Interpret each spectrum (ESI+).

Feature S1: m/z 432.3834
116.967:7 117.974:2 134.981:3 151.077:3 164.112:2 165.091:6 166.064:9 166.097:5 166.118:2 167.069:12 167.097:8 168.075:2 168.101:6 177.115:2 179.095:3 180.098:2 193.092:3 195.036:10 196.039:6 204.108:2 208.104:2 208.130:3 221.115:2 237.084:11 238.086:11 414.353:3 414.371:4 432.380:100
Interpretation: Neutral losses: H2O to 414.371. It comes off at 5.5 min.

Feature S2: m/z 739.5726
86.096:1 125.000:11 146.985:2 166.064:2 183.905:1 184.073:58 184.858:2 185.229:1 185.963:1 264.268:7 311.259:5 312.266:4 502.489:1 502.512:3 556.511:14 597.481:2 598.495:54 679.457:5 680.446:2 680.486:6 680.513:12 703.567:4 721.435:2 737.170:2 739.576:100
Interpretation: Ion formula C40H81N2NaO6P+; adduct and structure open. A better scan would help confirm this. Confidence 0.91. It comes off at 5.8 min.

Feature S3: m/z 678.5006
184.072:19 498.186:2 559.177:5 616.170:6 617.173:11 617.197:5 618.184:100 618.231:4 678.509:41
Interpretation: Tentative composition C36H71NO8P+. What was isolated is the M+2 isotope of that ion. It comes off at 5.2 min.

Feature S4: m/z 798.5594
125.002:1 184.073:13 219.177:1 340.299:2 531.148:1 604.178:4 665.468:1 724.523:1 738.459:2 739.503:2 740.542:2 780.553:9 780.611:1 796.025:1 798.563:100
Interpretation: Tentative composition C44H81NO9P+. A better scan would help confirm this. Confidence 0.74. It comes off at 5.2 min.
Peak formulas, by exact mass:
184.073 = C5H15NO4P+
219.177 = C15H23O+
340.299 = C24H38N+
780.553 = C44H79NO8P+ (loss of H2O)
798.563 = C44H81NO9P+ precursor

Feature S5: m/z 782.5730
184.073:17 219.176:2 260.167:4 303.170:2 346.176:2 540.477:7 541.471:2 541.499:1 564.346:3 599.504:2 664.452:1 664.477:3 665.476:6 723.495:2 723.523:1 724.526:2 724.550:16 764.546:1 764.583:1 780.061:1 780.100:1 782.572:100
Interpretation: Probably PC 36:4, C44H80NO8P, as [M+H]+. Confidence 0.80. It comes off at 5.2 min.
Peak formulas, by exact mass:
184.073 = C5H15NO4P+
219.176 = C15H23O+
260.167 = C16H22NO2+
303.170 = C15H28O4P+
540.477 = C36H62NO2+
599.504 = C39H67O4+
665.476 = C42H66O4P+
723.495 = C41H72O8P+ (loss of C3H9N)
724.526 = C41H75NO7P+ (loss of C3H6O)
782.572 = C44H81NO8P+ precursor

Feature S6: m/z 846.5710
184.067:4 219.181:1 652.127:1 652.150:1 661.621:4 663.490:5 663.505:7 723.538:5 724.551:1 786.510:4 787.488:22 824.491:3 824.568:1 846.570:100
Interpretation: A weak lead: PC 38:5;O, C46H82NO9P, [M+Na]+. A better scan would help confirm this. Confidence 0.61. It comes off at 5.3 min.
Peak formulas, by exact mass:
786.510 = C43H74NNaO8P+ (loss of C3H8O)
787.488 = C43H73NaO9P+ (loss of C3H9N)
846.570 = C46H82NNaO9P+ precursor

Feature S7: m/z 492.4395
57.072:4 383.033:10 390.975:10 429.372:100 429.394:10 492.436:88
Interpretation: Tentative formulas, best first: C31H58NO3+ (62% of fragment height). It comes off at 5.5 min.

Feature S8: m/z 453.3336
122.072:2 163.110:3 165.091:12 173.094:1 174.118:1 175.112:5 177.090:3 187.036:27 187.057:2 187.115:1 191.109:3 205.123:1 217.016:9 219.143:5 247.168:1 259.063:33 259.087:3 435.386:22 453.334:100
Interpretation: Ion formula C28H46NaO3+; adduct and structure open. This ion alone may not settle the call. It comes off at 5.4 min.

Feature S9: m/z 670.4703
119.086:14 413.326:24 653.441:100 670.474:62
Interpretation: Likely formula C40H60O7 ([M+NH4]+, ion C40H64NO7+). Confidence 0.78. It comes off at 5.4 min.
Chance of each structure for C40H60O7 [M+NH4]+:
CCCCCCCCCCCCCCCCCC(=O)OCC(O)C1OC(c2ccc(C)cc2)OC2COC(c3ccc(C)cc3)OC21 (30%)
CCCCCCCCCCCCCCCCCC(=O)OCC(O)C1OC(c2ccc(C)c(C)c2)OC2COC(c3ccccc3)OC21 (in silico) (3%)
CCCCCCCCCCCCCCCC(=O)OCC(O)C1OC(c2ccc(CC)cc2)OC2COC(c3ccc(CC)cc3)OC21 (in silico) (3%)
something else (64%)
Peak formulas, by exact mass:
119.086 = C9H11+
413.326 = C24H45O5+
653.441 = C40H61O7+ (loss of NH3)
670.474 = C40H64NO7+ precursor

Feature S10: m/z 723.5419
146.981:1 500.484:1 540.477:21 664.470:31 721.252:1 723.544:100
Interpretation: A weak lead: SM 34:2;O2, C39H77N2O6P, [M+Na]+. Confidence 0.55. It comes off at 5.2 min.
Peak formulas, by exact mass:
664.470 = C36H68NNaO6P+ (loss of C3H9N)
723.544 = C39H77N2NaO6P+ precursor

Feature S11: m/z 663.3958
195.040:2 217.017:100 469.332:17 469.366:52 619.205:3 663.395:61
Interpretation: Tentative formulas, best first: C37H61O6P2+ (93% of fragment height). It comes off at 5.5 min.

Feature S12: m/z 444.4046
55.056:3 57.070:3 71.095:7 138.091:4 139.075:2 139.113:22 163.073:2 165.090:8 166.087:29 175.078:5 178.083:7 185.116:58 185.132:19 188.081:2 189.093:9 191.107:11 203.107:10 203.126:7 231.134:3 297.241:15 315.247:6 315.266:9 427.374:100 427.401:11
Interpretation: Tentative composition C26H54NO4+. This ion alone may not settle the call. It comes off at 5.6 min.

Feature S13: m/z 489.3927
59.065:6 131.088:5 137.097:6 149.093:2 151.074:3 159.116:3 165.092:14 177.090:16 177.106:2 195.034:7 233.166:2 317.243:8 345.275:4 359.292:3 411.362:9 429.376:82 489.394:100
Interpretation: Tentative composition C31H53O4+. A better scan would help confirm this. Confidence 0.79. It comes off at 5.7 min.
Peak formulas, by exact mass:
137.097 = C9H13O+
165.092 = C10H13O2+
411.362 = C29H47O+ (loss of C2H6O3)
429.376 = C29H49O2+ (loss of C2H4O2)
489.394 = C31H53O4+ precursor

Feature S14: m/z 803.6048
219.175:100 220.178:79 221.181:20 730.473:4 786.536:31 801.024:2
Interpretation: A weak lead: SM 42:7;O2, C47H83N2O6P, [M+H]+. This ion alone may not settle the call. Confidence 0.65. It comes off at 5.6 min.
Peak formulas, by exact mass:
219.175 = C15H23O+

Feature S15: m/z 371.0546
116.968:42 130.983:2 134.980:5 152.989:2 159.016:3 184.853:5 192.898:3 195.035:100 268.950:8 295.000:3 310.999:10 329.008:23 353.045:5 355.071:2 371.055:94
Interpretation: Likely metal adduct ion. Confidence 0.78. It comes off at 5.3 min.

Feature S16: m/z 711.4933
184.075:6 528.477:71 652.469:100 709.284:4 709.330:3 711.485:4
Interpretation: Tentative composition C42H67N2O7+. This ion alone may not settle the call. Confidence 0.67. It comes off at 5.4 min.
Peak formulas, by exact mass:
184.075 = C12H10NO+
528.477 = C35H62NO2+

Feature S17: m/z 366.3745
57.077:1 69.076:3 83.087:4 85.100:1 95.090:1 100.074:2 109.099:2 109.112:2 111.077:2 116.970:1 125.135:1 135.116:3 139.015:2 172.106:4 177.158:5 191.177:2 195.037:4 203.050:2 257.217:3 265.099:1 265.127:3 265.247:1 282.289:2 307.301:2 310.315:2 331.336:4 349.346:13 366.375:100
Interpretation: Tentative composition C24H48NO+. It comes off at 5.4 min.

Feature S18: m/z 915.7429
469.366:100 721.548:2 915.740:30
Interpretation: Tentative composition C58H100NaO6+. This ion alone may not settle the call. Confidence 0.70. It comes off at 5.5 min.

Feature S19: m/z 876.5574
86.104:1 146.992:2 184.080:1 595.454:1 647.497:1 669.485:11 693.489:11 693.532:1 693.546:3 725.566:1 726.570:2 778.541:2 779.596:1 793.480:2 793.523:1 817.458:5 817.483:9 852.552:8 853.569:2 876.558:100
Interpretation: Likely formula C50H80NO8P ([M+Na]+, ion C50H80NNaO8P+). Class: Glycerophospholipids. A better scan would help confirm this. Confidence 0.75. It comes off at 5.7 min.
Peak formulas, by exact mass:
793.523 = C48H74O7P+ (loss of C2H6NNaO)
817.483 = C47H71NaO8P+ (loss of C3H9N)
876.558 = C50H80NNaO8P+ precursor

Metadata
Species named by the depositors: Homo sapiens/Rattus norvegicus
Method: QTOF positive mode
Study: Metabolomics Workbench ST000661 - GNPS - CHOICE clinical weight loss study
Keywords: Metabolomics Workbench, ST000661, MS analysis
MassIVE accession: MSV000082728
